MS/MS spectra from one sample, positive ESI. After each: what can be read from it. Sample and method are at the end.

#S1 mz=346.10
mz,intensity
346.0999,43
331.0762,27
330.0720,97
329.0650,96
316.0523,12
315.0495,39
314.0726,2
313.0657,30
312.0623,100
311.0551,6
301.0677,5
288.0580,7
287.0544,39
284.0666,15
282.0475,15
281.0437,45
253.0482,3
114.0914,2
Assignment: [M+H]+ of C18H16O7; probably Eupatilin, COc1ccc(-c2cc(=O)c3c(O)c(OC)c(O)cc3o2)cc1OC or a near isomer. What was isolated is the M+1 isotope of that ion. (p = 0.71). It comes off at 4.6 min.

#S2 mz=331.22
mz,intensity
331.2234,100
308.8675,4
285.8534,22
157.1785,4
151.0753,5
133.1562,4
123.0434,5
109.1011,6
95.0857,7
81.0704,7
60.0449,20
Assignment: Fragments with one fitting formula: 109.1011 C8H13+, 95.0857 C7H11+, 81.0704 C6H9+, 60.0449 C2H6NO+. No formula scored well. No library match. It comes off at 4.9 min.

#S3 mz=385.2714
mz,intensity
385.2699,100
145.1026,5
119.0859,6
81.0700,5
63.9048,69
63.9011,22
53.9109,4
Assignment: Fragments with one fitting formula: 119.0859 C9H11+, 81.0700 C6H9+. No formula scored well. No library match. It comes off at 5.2 min.

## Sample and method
Organism or sample type: Euphorbiaceae
Instrument: Q-Exactive Plus
Preparation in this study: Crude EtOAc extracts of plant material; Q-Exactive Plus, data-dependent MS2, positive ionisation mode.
Material: plant crude extract
Setting: New Caledonia
Extract: ethyl acetate
Method: Q-Exactive Plus, ddMS2, positive mode
Study: New Caledonian Euphorbiaceae part1
